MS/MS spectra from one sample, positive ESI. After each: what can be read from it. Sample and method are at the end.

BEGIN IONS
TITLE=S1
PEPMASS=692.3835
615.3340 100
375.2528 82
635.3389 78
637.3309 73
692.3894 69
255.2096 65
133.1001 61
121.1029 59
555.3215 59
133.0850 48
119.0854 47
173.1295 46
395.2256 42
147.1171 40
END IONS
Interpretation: Low-mass fragments fit 147.1171 C11H15+, 133.1001 C10H13+, 119.0854 C9H11+. Retention 6.0 min.

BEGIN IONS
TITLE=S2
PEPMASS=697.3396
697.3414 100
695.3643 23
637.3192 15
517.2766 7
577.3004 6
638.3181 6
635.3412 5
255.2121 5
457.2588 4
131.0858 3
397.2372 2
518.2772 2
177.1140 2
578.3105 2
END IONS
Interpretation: Ion formula probably C33H54NaO14+. A better scan would help confirm this. Retention 6.0 min.

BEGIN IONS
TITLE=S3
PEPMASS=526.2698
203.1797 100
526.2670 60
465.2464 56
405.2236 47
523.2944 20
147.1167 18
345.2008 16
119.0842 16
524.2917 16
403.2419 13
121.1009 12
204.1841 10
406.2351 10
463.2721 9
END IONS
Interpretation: Low-mass fragments fit 147.1167 C11H15+, 121.1009 C9H13+. Retention 6.0 min.

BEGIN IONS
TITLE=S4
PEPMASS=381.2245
381.2245 100 precursor
321.2045 22
322.2137 9 C19H30O4+•
261.1828 8
94.0316 6
199.0413 6
359.2214 5
332.2556 5
352.3721 5
170.1383 4
341.2221 4
117.0674 4
379.2137 3
221.1908 3 C15H25O+
END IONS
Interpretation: Ion formula probably C19H34NaO6+. A better scan would help confirm this. Retention 6.0 min.

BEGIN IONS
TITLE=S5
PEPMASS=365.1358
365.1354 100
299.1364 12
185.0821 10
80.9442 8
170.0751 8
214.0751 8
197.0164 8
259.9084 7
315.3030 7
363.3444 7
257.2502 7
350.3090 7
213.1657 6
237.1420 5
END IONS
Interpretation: Ion formula probably C20H22NaO5+. A better scan would help confirm this. Retention 6.0 min.

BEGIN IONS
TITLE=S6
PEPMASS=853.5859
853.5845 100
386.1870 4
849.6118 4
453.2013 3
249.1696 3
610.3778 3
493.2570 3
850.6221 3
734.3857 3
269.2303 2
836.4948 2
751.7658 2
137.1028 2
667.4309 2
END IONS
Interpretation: Ion formula probably C42H86NaO15+. Another ion of the same compound would help confirm this. Retention 6.1 min.

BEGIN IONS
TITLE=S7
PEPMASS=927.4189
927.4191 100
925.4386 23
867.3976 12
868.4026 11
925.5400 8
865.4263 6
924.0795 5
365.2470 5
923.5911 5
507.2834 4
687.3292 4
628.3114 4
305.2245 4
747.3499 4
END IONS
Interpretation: Ion formula probably C43H68NaO20+. A better scan would help confirm this. Retention 6.1 min.

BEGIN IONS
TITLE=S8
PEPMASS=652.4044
133.0864 100
652.4031 63 precursor
89.0593 51
650.7555 40
177.1146 30
85.0989 25
221.1368 21
165.0959 21
247.2104 20
645.3982 19
87.0436 18 C4H7O2+
124.0814 16
311.2041 15 C14H31O7+
649.0915 14
END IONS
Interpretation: Ion formula probably C35H58NO10+. This spectrum alone may not be enough to confirm it. Retention 6.1 min.

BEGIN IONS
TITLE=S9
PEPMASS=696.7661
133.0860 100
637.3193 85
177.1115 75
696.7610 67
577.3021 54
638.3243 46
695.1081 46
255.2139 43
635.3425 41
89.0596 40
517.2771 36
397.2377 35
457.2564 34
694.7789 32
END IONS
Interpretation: Low-mass fragments fit 133.0860 C6H13O3+, 89.0596 C4H9O2+. Commonly read as 133.0860 (polyethylene glycol unit), 89.0596 (polyethylene glycol unit), though other structures fit. Retention 6.1 min.

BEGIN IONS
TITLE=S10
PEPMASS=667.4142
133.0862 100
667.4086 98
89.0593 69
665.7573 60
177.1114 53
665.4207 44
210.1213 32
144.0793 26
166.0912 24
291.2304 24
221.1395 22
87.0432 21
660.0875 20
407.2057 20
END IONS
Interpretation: Low-mass fragments fit 133.0862 C6H13O3+, 89.0593 C4H9O2+, 87.0432 C4H7O2+. Commonly read as 133.0862 (polyethylene glycol unit), 89.0593 (polyethylene glycol unit), though other structures fit. Retention 6.1 min.

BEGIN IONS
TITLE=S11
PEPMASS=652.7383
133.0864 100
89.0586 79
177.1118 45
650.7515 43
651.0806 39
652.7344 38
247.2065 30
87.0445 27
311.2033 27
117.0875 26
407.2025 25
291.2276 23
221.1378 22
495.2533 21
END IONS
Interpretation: Low-mass fragments fit 133.0864 C6H13O3+, 89.0586 C4H9O2+, 87.0445 C4H7O2+. Commonly read as 133.0864 (polyethylene glycol unit), 89.0586 (polyethylene glycol unit), though other structures fit. Retention 6.1 min.

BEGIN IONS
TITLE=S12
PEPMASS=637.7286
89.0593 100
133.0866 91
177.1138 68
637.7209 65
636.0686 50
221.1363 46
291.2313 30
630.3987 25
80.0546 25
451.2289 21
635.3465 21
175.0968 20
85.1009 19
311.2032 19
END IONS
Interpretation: Low-mass fragments fit 133.0866 C6H13O3+, 89.0593 C4H9O2+, 85.1009 C6H13+. Commonly read as 133.0866 (polyethylene glycol unit), 89.0593 (polyethylene glycol unit), though other structures fit. Retention 6.1 min.

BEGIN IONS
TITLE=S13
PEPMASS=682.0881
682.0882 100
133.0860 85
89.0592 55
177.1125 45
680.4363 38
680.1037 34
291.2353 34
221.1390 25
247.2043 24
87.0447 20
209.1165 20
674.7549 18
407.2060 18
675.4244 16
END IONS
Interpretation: Low-mass fragments fit 133.0860 C6H13O3+, 89.0592 C4H9O2+, 87.0447 C4H7O2+. Commonly read as 133.0860 (polyethylene glycol unit), 89.0592 (polyethylene glycol unit), though other structures fit. Retention 6.1 min.

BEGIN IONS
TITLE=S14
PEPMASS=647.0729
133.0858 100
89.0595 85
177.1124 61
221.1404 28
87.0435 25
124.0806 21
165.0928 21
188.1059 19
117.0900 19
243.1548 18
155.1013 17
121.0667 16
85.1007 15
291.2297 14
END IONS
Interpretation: Low-mass fragments fit 89.0595 C4H9O2+, 87.0435 C4H7O2+, 85.1007 C6H13+. Commonly read as 89.0595 (polyethylene glycol unit), though other structures fit. Retention 6.1 min.

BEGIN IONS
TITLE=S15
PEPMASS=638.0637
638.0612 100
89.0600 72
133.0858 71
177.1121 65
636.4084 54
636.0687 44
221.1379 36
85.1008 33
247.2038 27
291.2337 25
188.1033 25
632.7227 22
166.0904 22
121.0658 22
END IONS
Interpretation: Low-mass fragments fit 89.0600 C4H9O2+, 85.1008 C6H13+. Commonly read as 89.0600 (polyethylene glycol unit), though other structures fit. Retention 6.1 min.

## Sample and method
Organism: Homo sapiens
Acquired on: maXis impact HD
Study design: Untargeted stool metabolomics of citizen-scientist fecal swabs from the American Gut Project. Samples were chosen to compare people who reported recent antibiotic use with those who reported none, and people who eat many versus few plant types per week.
Extract: 90% ethanol-water
Material: stool (fecal swab)
Method: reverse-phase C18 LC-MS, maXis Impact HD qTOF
Title: American Gut Phase 1 - Metabolomics
Tags: human, stool, fecal, metabolome
Repository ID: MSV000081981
